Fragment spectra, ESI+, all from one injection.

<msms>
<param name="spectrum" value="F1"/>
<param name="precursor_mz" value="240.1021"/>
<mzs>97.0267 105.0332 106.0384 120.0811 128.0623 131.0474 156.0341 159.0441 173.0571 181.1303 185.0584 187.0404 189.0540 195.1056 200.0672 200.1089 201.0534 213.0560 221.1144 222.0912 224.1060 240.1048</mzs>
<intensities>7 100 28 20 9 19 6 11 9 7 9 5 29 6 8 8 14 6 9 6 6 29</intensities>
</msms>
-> C15H14NO2+; most likely C15H13NO2 as [M+H]+. No structure assigned. Observed at 3.1 min.
Candidates for C15H13NO2 [M+H]+, with the chance of each: n-(2-oxo-2-phenylethyl)benzamide, O=C(CNC(=O)c1ccccc1)c1ccccc1 0.15; other 0.85

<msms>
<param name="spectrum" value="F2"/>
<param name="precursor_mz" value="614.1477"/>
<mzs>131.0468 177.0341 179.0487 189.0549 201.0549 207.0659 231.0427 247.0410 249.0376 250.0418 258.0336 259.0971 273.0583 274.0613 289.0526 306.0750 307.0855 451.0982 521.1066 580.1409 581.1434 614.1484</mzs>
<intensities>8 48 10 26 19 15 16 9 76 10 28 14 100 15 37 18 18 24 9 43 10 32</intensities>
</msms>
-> Formula candidates: C22H33NO17P+ (score 0.61, explains 97%); C27H29NNaO14+ (score 0.37, explains 97%). The first would be C22H32NO17P as [M+H]+. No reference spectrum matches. Observed at 3.2 min.

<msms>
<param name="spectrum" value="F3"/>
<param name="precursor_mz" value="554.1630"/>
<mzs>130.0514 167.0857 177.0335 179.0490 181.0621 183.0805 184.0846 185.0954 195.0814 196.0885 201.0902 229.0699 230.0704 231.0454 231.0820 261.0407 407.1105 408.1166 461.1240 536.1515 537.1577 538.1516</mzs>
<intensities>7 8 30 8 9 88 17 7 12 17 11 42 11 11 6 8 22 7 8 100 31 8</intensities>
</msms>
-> Mass differences fit H2O to 536.1515. Ion formula probably C26H29NNaO11+. Another ion of the same compound would help confirm this. Observed at 3.2 min.

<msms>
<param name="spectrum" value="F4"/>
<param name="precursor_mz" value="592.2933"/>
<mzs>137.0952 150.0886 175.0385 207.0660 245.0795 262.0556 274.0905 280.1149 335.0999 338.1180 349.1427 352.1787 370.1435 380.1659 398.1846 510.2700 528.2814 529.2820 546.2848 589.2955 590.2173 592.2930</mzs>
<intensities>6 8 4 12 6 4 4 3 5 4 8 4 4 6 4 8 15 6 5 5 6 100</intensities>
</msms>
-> Mass differences fit CH2O2 to 546.2848. No confident formula. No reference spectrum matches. Observed at 3.2 min.

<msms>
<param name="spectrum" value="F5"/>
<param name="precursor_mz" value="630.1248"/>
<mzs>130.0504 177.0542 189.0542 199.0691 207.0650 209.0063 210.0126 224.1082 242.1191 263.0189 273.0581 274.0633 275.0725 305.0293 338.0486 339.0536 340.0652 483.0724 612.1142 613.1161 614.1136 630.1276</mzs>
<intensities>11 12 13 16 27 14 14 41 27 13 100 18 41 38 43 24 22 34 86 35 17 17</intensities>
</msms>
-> Mass differences fit H2O to 612.1142. By mass alone: 130.0504 C5H8NO3+. Formula candidates: C21H26F2N3O17+ (score 0.50, explains 96%). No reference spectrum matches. Observed at 3.3 min.

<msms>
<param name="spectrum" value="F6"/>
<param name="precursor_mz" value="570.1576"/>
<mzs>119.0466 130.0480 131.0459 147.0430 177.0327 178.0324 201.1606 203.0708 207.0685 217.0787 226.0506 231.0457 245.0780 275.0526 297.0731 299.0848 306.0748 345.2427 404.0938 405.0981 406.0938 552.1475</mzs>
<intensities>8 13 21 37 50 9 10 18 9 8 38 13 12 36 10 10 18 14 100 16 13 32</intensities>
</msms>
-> Mass differences fit H2O to 552.1475. Formula candidates: C26H29NNaO12+ (score 0.79, explains 92%); C27H33NNaO7S2+ (score 0.15, explains 100%). The first would be C26H29NO12 as [M+Na]+. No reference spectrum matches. Observed at 3.4 min.

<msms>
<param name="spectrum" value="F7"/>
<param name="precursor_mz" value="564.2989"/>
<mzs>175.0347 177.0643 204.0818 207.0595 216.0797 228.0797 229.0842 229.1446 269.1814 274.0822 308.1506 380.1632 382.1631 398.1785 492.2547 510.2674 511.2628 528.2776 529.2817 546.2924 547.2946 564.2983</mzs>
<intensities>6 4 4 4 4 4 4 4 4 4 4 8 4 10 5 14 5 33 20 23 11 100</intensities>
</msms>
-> Mass differences fit 2 H2O to 528.2776, 3 H2O to 510.2674. No confident formula. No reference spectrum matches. Observed at 3.4 min.

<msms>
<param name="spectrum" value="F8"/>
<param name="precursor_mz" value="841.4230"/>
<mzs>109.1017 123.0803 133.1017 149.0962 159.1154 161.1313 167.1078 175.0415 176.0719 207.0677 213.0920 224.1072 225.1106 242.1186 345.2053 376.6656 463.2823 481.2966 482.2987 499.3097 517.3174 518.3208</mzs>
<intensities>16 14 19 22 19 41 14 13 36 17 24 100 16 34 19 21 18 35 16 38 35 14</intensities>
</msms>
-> Mass differences fit C12H20O10 to 517.3174. By mass alone: 149.0962 C10H13O+, 133.1017 C10H13+, 123.0803 C8H11O+, 109.1017 C8H13+. No confident formula. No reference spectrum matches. Observed at 3.5 min.

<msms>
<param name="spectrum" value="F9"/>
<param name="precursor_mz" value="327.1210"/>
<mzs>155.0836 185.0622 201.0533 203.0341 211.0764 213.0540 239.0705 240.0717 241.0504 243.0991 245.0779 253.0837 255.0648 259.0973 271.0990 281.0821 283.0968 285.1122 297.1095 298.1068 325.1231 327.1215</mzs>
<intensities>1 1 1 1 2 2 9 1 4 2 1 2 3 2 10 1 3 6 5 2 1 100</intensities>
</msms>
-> Reads as metal adduct ion. Observed at 3.6 min.

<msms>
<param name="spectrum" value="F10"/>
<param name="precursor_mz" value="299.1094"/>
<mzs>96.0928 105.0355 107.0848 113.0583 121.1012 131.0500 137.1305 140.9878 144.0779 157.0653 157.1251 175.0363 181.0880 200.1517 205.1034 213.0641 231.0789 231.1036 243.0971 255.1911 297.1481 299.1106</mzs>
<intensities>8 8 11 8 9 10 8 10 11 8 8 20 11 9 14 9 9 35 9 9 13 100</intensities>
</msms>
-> By mass alone: 121.1012 C9H13+, 107.0848 C8H11+. No confident formula. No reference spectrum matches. Observed at 3.6 min.

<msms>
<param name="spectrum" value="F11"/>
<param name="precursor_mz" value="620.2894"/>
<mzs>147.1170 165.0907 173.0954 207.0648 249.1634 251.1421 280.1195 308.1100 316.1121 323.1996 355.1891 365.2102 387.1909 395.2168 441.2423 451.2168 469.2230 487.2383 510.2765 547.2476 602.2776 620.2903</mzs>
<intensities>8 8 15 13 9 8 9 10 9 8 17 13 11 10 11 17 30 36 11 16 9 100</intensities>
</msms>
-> Mass differences fit H2O to 602.2776. By mass alone: 147.1170 C11H15+. No confident formula. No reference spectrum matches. Observed at 3.7 min.

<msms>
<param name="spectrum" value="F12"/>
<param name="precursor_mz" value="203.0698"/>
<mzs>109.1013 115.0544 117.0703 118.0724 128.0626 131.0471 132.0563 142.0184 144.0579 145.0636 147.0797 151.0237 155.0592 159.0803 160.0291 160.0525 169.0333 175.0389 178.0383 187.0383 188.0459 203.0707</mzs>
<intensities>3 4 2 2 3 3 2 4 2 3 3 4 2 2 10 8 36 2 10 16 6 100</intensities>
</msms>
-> C12H11O3+; most likely C12H10O3 as [M+H]+. No structure assigned. Observed at 3.8 min.

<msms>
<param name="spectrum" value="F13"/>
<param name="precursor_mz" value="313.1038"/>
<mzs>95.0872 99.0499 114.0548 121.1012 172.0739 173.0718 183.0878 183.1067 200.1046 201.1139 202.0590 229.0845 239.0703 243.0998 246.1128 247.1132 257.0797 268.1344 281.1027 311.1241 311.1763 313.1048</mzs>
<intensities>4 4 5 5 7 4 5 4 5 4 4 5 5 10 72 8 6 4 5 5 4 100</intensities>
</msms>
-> The ion is C16H18NaO5+. Another ion of the same compound would help confirm this. Observed at 3.9 min.

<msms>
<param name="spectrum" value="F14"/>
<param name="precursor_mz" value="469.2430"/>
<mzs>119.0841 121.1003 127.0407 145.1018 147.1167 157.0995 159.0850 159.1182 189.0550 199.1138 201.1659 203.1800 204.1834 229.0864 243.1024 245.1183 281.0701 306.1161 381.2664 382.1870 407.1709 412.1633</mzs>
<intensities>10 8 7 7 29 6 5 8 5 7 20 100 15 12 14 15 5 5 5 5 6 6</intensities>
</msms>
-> Ion formula probably C24H37O9+. Observed at 3.9 min.

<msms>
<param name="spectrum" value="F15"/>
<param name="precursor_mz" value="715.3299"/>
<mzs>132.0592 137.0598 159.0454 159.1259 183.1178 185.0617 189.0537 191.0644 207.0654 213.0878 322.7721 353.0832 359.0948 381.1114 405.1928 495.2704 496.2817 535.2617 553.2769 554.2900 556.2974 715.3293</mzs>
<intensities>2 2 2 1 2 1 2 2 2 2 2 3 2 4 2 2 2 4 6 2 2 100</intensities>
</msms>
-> Mass differences fit C6H10O5 to 553.2769. Ion formula probably C36H52NaO13+. Another ion of the same compound would help confirm this. Observed at 4.0 min.

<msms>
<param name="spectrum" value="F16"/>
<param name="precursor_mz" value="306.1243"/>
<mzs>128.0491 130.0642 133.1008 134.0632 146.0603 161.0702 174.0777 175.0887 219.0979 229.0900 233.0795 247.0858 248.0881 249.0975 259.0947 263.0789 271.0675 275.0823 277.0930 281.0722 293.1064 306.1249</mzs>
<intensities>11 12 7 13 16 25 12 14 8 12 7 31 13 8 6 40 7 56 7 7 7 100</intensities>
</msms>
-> Mass differences fit CH5N to 275.0823. By mass alone: 133.1008 C10H13+, 130.0642 C9H8N+, 128.0491 C9H6N+. No confident formula. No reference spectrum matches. Observed at 4.0 min.

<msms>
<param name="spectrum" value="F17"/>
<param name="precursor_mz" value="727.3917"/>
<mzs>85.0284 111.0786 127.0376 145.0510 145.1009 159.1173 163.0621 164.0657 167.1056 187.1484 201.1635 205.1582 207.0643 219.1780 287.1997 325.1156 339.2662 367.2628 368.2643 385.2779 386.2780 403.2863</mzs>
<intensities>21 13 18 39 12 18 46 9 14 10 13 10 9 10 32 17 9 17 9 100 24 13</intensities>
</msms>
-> Mass differences fit C12H20O10 to 403.2863. By mass alone: 159.1173 C12H15+, 145.1009 C11H13+, 85.0284 C4H5O2+. No confident formula. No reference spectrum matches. Observed at 4.1 min.

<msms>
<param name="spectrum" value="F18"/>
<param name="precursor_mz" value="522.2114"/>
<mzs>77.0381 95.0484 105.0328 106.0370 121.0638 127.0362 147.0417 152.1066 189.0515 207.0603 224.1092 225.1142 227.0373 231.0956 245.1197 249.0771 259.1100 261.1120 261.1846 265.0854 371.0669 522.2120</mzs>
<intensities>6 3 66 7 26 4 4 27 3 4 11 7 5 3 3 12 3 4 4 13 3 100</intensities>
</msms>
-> By mass alone: 77.0381 C6H5+. Formula candidates: C21H36N3O10S+ (score 0.09, explains 94%). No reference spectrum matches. Observed at 4.1 min.

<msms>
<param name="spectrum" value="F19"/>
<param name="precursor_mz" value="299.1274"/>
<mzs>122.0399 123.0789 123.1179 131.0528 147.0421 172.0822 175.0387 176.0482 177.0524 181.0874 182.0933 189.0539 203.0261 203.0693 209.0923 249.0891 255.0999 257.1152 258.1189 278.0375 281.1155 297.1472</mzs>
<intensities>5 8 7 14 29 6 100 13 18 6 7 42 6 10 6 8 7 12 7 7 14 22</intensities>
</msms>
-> Mass differences fit H2O to 281.1155, C2H2O to 257.1152. C18H19O4+; most likely C18H18O4 as [M+H]+. No structure assigned. Observed at 4.1 min.

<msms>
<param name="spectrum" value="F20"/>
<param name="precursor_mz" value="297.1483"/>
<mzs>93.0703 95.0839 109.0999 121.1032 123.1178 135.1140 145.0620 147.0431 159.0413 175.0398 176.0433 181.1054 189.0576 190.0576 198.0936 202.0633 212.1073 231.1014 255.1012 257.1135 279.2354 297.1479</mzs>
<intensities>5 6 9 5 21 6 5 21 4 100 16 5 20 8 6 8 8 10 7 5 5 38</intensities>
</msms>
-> Ion formula probably C19H21O3+. Observed at 4.2 min.

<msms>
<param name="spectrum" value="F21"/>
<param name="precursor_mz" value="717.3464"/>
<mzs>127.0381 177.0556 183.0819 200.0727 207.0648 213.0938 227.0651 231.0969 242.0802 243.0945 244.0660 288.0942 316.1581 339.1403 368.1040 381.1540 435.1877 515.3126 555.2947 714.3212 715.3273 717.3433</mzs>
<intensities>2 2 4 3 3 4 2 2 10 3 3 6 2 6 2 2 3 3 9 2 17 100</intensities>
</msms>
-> Mass differences fit C6H10O5 to 555.2947. Ion formula probably C36H54NaO13+. Another ion of the same compound would help confirm this. Observed at 4.2 min.

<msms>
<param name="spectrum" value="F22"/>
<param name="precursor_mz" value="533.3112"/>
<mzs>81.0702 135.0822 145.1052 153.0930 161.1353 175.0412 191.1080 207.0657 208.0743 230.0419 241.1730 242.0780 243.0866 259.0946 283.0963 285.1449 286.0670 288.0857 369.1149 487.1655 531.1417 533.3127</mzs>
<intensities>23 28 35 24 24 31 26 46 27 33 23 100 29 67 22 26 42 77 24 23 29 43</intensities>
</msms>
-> By mass alone: 81.0702 C6H9+. No confident formula. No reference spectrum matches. Observed at 4.2 min.

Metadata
Organism: Citrus sinensis
Acquired on: maXis 4G
Preparation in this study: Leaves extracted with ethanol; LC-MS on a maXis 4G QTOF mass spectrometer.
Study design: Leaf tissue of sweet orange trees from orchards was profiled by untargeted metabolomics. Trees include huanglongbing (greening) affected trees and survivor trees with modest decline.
Material: leaf
Method: maXis 4G LC-MS
Extract: ethanol
Study: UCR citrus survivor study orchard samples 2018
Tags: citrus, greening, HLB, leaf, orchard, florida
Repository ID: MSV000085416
